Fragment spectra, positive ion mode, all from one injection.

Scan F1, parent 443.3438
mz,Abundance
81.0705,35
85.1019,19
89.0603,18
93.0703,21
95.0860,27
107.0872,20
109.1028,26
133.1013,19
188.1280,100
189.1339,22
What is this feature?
Small ions: 133.1013 C10H13+, 95.0860 C7H11+, 93.0703 C7H9+, 89.0603 C4H9O2+, 85.1019 C6H13+, 81.0705 C6H9+. Commonly read as 89.0603 (polyethylene glycol unit), though other structures fit. RT = 344 s

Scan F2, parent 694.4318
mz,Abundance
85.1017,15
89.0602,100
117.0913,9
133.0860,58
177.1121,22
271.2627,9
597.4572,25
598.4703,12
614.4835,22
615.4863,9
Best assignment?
Small ions: 133.0860 C6H13O3+, 117.0913 C6H13O2+, 89.0602 C4H9O2+, 85.1017 C6H13+. Commonly read as 133.0860 (polyethylene glycol unit), 89.0602 (polyethylene glycol unit), though other structures fit. Candidate ion formulas, none certain: C34H65NO11P+ 0.08. RT = 346 s

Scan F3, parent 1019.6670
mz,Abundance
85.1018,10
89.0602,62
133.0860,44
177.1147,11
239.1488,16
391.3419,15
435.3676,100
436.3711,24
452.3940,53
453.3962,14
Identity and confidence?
Small ions: 133.0860 C6H13O3+, 89.0602 C4H9O2+, 85.1018 C6H13+. Commonly read as 133.0860 (polyethylene glycol unit), 89.0602 (polyethylene glycol unit), though other structures fit. RT = 359 s

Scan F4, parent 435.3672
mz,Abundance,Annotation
85.1017,20,C6H13+
87.0446,5,C4H7O2+
89.0602,100,
107.0719,5,
133.0860,45,
177.1146,9,
195.1227,17,C8H19O5+
239.1485,5,C10H23O6+
391.3411,17,C22H47O5+ (C2H4O lost)
392.3441,4,
What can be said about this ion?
[M+H]+ of C24H50O6; a weak lead is CCCCCCCCCCCCCCOCCOCCOCCOCCOCCO or something close to it. Likely class: Organooxygen compounds. RT = 361 s.
Ranked candidates for C24H50O6 [M+H]+: CCCCCCCCCCCCCCOCCOCCOCCOCCOCCO (56%); none of these (44%)

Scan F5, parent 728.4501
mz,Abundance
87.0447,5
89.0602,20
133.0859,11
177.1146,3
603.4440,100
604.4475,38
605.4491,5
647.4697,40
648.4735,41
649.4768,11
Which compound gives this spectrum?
Small ions: 89.0602 C4H9O2+. Commonly read as 89.0602 (polyethylene glycol unit), though other structures fit. Candidate ion formulas, none certain: C38H67NO10P+ 0.57. If right, neutral C38H66NO10P, [M+H]+. RT = 380 s

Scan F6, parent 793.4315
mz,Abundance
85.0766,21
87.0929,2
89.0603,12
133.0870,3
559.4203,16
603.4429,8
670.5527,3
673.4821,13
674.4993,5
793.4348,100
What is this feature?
Small ions: 89.0603 C4H9O2+, 85.0766 C4H9N2+. Commonly read as 89.0603 (polyethylene glycol unit), though other structures fit. RT = 381 s

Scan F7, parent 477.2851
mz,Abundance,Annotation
87.0457,2,
109.1024,2,
252.0526,3,
291.1160,3,
308.1164,2,
347.1833,2,
364.1751,10,
397.2807,3,
397.3284,100,C22H46NaO4+ (SO3 lost)
398.3317,24,
What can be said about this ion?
C22H46NaO7S+; most likely C22H46O7S as [M+Na]+. No structure assigned. RT = 386 s.
Ranked candidates for C22H46O7S [M+Na]+: 2-[2-(2-hexadecoxyethoxy)ethoxy]ethyl hydrogen sulfate, CCCCCCCCCCCCCCCCOCCOCCOCCOS(=O)(=O)O (44%); none of these (56%)

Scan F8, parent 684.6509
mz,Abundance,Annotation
86.0610,12,C4H8NO+
117.0928,16,
157.1223,30,C9H17O2+
264.2680,48,C18H34N+
282.2790,100,C18H36NO+
283.2826,26,
300.2898,30,C18H38NO2+
648.6399,21,
666.6387,79,C42H84NO4+ (H2O lost)
667.6437,63,
What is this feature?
C42H86NO5+; most likely C42H85NO5 as [M+H]+. No structure assigned. RT = 397 s

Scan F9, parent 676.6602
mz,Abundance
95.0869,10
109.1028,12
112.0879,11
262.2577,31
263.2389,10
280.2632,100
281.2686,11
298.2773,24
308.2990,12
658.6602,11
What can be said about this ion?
Tentatively the lipid Cer 44:2;O2 (C44H85NO3, [M+H]+). RT = 404 s

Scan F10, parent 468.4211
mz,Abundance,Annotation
81.0705,100,C6H9+
84.0813,51,C5H10N+
93.0704,32,C7H9+
95.0861,59,C7H11+
107.0859,34,C8H11+
109.1026,41,
121.1028,27,
152.1433,39,C10H18N+
410.3870,28,
468.4194,95,precursor
Annotation?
C32H54NO+; most likely C32H53NO as [M+H]+. No structure assigned. Likely class: Prenol lipids. RT = 409 s

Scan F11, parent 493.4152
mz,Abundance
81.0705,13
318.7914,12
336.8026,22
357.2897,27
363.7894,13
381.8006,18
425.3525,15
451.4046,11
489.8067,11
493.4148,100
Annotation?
Neutral losses: C2H2O to 451.4046, C5H8 to 425.3525. Small ions: 81.0705 C6H9+. RT = 409 s

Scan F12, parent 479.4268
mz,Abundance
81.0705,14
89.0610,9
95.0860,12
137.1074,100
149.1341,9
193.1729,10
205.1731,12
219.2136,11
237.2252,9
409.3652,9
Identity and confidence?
Small ions: 137.1074 C8H13N2+, 95.0860 C7H11+, 81.0705 C6H9+. RT = 411 s

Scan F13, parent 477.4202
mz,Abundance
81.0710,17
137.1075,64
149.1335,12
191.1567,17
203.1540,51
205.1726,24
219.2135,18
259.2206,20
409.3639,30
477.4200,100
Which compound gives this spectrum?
Small ions: 137.1075 C8H13N2+. RT = 413 s

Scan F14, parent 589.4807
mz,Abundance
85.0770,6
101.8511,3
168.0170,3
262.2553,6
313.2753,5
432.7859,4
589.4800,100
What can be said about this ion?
Composition C35H66NaO5+; not identified further. This ion alone may not settle the call. RT = 415 s

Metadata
Listed for the study as a whole: Homo sapiens, environmental samples
Instrument: Orbitrap (Q-Exactive)
Study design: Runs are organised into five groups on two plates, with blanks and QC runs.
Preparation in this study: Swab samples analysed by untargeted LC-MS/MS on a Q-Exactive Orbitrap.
This injection: material: swab
MassIVE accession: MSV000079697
